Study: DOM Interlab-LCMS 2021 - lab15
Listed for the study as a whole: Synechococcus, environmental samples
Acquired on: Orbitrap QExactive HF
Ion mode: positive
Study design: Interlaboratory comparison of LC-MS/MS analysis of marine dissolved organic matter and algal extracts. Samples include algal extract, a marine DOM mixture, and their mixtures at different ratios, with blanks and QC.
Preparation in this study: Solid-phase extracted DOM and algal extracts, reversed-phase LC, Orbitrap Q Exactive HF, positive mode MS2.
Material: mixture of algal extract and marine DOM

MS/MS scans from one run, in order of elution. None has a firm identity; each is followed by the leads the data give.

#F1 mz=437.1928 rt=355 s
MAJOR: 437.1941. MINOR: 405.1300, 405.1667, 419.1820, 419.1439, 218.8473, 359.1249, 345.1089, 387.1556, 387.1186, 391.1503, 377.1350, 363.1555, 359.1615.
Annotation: Losses from the precursor: H2O to 419.1820, CH4O to 405.1667.

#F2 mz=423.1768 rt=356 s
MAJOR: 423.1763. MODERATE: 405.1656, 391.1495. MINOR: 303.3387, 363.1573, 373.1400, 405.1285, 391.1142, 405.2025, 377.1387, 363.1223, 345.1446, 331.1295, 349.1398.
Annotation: Ion formula probably C20H27N2O8+. This ion alone may not settle the call. Estimated probability 0.69.
Fragment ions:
  331.1295 C17H19N2O5+ (C3H8O3 lost)
  345.1446 C18H21N2O5+ (C2H6O3 lost)
  349.1398 C17H21N2O6+ (C3H6O2 lost)
  373.1400 C19H21N2O6+ (CH6O2 lost)
  391.1495 C19H23N2O7+ (CH4O lost)
  405.1656 C20H25N2O7+ (H2O lost)
  423.1763 precursor

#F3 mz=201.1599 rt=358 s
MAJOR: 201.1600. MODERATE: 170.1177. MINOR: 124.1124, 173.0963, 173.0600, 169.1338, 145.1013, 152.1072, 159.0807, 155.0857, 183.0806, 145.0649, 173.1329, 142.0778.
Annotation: Ion formula probably C10H21N2O2+. Estimated probability 0.52.
Fragment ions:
  124.1124 C8H14N+ (C2H7NO2 lost)
  152.1072 C9H14NO+ (CH7NO lost)
  169.1338 C9H17N2O+ (CH4O lost)
  170.1177 C9H16NO2+ (CH5N lost)
  201.1600 precursor

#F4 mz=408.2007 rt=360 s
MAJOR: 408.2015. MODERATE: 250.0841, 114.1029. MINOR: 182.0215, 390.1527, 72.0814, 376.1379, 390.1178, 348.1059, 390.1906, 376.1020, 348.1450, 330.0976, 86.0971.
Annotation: Losses from the precursor: H2O to 390.1906. Fragments with one fitting formula: 114.1029 C5H12N3+, 86.0971 C5H12N+, 72.0814 C4H10N+.

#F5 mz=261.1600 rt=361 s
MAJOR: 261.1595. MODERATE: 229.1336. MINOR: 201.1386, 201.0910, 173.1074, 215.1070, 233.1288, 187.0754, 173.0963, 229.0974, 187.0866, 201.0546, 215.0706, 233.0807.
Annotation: Ion formula probably C15H21N2O2+. Estimated probability 0.59.
Fragment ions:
  173.0963 C12H13O+ (C3H8N2O lost)
  173.1074 C11H13N2+ (C4H8O2 lost)
  187.0754 C12H11O2+ (C3H10N2 lost)
  187.0866 C11H11N2O+ (C4H10O lost)
  201.0910 C13H13O2+ (C2H8N2 lost)
  201.1386 C13H17N2+ (C2H4O2 lost)
  215.1070 C14H15O2+ (CH6N2 lost)
  229.1336 C14H17N2O+ (CH4O lost)
  233.1288 C13H17N2O2+ (C2H4 lost)
  261.1595 precursor
Possible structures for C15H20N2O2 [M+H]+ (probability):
  COC1(OC)CCCN2CC(c3ccccc3)N=C21: 0.15
  something else: 0.85

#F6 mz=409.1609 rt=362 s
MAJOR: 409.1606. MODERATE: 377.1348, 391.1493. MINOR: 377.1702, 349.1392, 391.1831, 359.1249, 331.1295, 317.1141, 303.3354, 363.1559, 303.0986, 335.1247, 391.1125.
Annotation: Ion formula probably C19H25N2O8+. Estimated probability 0.81.
Fragment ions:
  303.0986 C15H15N2O5+
  317.1141 C16H17N2O5+ (C3H8O3 lost)
  331.1295 C17H19N2O5+ (C2H6O3 lost)
  335.1247 C16H19N2O6+ (C3H6O2 lost)
  349.1392 C17H21N2O6+ (C2H4O2 lost)
  359.1249 C18H19N2O6+ (CH6O2 lost)
  363.1559 C18H23N2O6+ (CH2O2 lost)
  377.1348 C18H21N2O7+ (CH4O lost)
  391.1493 C19H23N2O7+ (H2O lost)
  409.1606 precursor

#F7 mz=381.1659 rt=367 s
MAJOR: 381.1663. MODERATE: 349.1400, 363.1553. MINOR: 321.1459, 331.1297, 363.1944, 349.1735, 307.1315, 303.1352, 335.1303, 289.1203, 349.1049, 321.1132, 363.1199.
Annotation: Ion formula probably C18H25N2O7+. A better scan would help confirm this. Estimated probability 0.85.
Fragment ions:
  303.1352 C16H19N2O4+ (C2H6O3 lost)
  321.1459 C16H21N2O5+ (C2H4O2 lost)
  331.1297 C17H19N2O5+ (CH6O2 lost)
  349.1400 C17H21N2O6+ (CH4O lost)
  363.1553 C18H23N2O6+ (H2O lost)
  381.1663 precursor

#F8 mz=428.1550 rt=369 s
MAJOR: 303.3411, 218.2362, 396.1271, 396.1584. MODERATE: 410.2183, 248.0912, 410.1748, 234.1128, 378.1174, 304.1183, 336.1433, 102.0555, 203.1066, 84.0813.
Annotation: Losses from the precursor: C6H12O6 to 248.0912. Fragments with one fitting formula: 102.0555 C4H8NO2+, 84.0813 C5H10N+.

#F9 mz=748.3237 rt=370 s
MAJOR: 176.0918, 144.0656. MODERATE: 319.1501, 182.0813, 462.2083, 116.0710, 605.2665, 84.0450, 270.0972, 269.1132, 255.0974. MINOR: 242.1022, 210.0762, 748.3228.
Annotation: Fragments with one fitting formula: 144.0656 C6H10NO3+, 116.0710 C5H10NO2+, 84.0450 C4H6NO+.

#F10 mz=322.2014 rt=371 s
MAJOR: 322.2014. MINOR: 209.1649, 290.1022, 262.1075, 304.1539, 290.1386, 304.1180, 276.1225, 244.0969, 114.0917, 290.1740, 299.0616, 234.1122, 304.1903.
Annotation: Composition C18H28NO4+; not identified further. A better scan would help confirm this.

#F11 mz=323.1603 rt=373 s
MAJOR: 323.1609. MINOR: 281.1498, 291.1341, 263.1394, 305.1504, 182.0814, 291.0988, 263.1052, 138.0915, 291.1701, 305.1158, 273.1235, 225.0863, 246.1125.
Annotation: Ion C16H23N2O5+, likely [M+H]+ of C16H22N2O5; structure open. A better scan would help confirm this. Estimated probability 0.79.
Fragment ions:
  138.0915 C8H12NO+
  182.0814 C9H12NO3+
  246.1125 C14H16NO3+ (C2H7NO2 lost)
  263.1394 C14H19N2O3+ (C2H4O2 lost)
  273.1235 C15H17N2O3+ (CH6O2 lost)
  281.1498 C14H21N2O4+ (C2H2O lost)
  291.1341 C15H19N2O4+ (CH4O lost)
  305.1504 C16H21N2O4+ (H2O lost)
  323.1609 precursor
Possible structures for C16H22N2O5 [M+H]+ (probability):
  CCOC(=O)Cc1cc(NC(C)=O)c(CC(=O)OCC)cc1N: 0.09
  CCOC(=O)c1ccc(N2CCOCC2)c(NC(=O)COC)c1 (in silico): 0.08
  CCN1C(=O)COCC1C(O)c1ccc(NC(=O)COC)cc1: 0.04
  something else: 0.79

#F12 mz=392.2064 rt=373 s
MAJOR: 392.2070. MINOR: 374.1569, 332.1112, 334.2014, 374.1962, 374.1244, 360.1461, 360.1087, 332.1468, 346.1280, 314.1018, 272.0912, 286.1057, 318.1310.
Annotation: Losses from the precursor: H2O to 374.1962.

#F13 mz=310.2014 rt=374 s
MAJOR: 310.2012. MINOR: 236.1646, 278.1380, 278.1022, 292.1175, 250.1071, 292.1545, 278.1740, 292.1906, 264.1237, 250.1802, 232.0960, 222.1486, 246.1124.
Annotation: Ion formula probably C17H28NO4+.

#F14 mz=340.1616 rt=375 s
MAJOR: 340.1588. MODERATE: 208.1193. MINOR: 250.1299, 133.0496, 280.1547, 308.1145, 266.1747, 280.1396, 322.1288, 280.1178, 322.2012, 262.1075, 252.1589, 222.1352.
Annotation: Losses from the precursor: C5H8O4 to 208.1193.

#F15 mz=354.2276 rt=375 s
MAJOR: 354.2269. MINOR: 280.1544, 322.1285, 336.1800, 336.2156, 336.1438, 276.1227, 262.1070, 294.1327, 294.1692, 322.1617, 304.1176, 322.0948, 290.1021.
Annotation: Ion formula probably C19H32NO5+. This spectrum alone may not be enough to confirm it.

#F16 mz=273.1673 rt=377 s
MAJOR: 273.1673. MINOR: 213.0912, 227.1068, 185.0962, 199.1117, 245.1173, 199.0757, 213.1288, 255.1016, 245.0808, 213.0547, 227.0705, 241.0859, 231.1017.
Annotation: No annotation.

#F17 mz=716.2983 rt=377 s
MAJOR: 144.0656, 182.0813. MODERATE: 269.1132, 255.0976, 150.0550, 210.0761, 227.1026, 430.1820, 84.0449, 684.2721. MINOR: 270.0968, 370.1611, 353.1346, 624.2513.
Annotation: Ion formula probably C30H46N5O15+. Estimated probability 0.54.
Fragment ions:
  84.0449 C4H6NO+
  144.0656 C6H10NO3+
  150.0550 C8H8NO2+
  182.0813 C9H12NO3+
  210.0761 C10H12NO4+
  227.1026 C10H15N2O4+
  255.0976 C11H15N2O5+
  269.1132 C12H17N2O5+
  430.1820 C18H28N3O9+
  624.2513 C27H38N5O12+ (C3H8O3 lost)
  684.2721 C29H42N5O14+ (CH4O lost)

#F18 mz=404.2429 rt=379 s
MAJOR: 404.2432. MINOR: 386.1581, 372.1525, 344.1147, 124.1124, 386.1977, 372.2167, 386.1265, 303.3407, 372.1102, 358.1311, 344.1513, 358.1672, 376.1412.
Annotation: Losses from the precursor: CH4O to 372.2167. Fragments with one fitting formula: 124.1124 C8H14N+.

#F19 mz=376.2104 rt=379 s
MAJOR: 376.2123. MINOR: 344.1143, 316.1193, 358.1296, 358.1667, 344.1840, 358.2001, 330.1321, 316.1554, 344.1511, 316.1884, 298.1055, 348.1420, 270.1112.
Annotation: Losses from the precursor: H2O to 358.2001, CH4O to 344.1840.

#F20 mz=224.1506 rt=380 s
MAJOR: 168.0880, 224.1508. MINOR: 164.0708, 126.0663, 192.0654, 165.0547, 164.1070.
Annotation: Ion formula probably C10H18N5O+. Estimated probability 0.71.
Fragment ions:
  126.0663 C5H8N3O+ (C5H10N2 lost)
  168.0880 C6H10N5O+ (C4H8 lost)
  224.1508 precursor
Possible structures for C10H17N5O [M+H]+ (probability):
  CC(C)(C)Nc1nc(NC2CC2)nc(=O)[nH]1: 0.27
  C=CCOc1nc(N)nc(NC(C)(C)C)n1 (in silico): 0.04
  something else: 0.69

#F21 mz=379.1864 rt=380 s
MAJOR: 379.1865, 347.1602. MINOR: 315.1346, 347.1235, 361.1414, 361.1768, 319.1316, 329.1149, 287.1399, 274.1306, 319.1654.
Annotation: Losses from the precursor: CH4O to 347.1602. Tentative formulas, best first: C19H27N2O6+ (score 0.62, explains 53%). If right, neutral C19H26N2O6, [M+H]+. Assuming C19H27N2O6+: assigned ions: 361.1768 C19H25N2O5+, 347.1602 C18H23N2O5+, 319.1654 C17H23N2O4+, 315.1346 C17H19N2O4+, 287.1399 C16H19N2O3+.

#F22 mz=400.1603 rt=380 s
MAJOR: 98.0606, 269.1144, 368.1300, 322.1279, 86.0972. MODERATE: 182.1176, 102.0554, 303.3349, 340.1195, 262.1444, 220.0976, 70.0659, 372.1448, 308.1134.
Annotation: Ion formula probably C18H26NO9+. Estimated probability 0.54.
Fragment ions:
  70.0659 C4H8N+
  86.0972 C5H12N+
  98.0606 C5H8NO+
  102.0554 C4H8NO2+
  182.1176 C10H16NO2+
  220.0976 C12H14NO3+
  262.1444 C15H20NO3+
  308.1134 C15H18NO6+ (C3H8O3 lost)
  322.1279 C16H20NO6+ (C2H6O3 lost)

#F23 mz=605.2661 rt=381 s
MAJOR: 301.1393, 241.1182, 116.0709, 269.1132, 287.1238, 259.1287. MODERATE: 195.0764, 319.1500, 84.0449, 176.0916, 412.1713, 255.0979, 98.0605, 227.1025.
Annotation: Ion formula probably C25H41N4O13+. Estimated probability 0.74.
Fragment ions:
  84.0449 C4H6NO+
  98.0605 C5H8NO+
  116.0709 C5H10NO2+
  176.0916 C7H14NO4+
  195.0764 C9H11N2O3+
  227.1025 C10H15N2O4+
  241.1182 C11H17N2O4+
  255.0979 C11H15N2O5+
  259.1287 C11H19N2O5+
  269.1132 C12H17N2O5+
  287.1238 C12H19N2O6+
  301.1393 C13H21N2O6+
  412.1713 C18H26N3O8+
Possible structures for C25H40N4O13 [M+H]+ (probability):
  COC(=O)C1OCC(OC)C1NC(=O)C1OCC(OC)C1NC(=O)C1OCC(OC)C1NC(=O)C1OCC(OC)C1N: 0.29
  something else: 0.71

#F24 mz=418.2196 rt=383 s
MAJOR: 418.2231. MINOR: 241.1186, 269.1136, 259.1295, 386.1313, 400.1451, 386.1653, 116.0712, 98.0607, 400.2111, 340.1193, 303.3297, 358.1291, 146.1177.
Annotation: Fragments with one fitting formula: 146.1177 C7H16NO2+, 116.0712 C5H10NO2+, 98.0607 C5H8NO+.

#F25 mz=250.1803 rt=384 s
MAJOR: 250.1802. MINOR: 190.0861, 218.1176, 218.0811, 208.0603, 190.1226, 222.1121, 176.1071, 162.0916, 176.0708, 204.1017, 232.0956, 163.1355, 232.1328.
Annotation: Ion formula probably C15H24NO2+.

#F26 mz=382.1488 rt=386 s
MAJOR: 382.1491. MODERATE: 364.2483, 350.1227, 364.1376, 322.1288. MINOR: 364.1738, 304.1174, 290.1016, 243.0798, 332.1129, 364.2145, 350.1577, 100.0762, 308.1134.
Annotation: Losses from the precursor: CH4O to 350.1227, C2H4O2 to 322.1288. Fragments with one fitting formula: 100.0762 C5H10NO+.

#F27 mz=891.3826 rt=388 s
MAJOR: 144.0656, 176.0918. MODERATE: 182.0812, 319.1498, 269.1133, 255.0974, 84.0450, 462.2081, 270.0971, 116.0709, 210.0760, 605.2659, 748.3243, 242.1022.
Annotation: Fragments with one fitting formula: 144.0656 C6H10NO3+, 116.0709 C5H10NO2+, 84.0450 C4H6NO+.

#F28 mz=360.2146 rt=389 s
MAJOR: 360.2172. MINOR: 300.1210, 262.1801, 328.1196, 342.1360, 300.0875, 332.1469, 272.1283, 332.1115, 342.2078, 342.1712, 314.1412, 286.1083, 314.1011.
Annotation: No confident match or formula.

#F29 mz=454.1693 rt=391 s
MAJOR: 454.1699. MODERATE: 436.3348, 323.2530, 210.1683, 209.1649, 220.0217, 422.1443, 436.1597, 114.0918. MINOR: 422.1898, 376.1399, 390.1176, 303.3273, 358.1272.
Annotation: Losses from the precursor: H2O to 436.1597, CH4O to 422.1443. Fragments with one fitting formula: 114.0918 C6H12NO+.
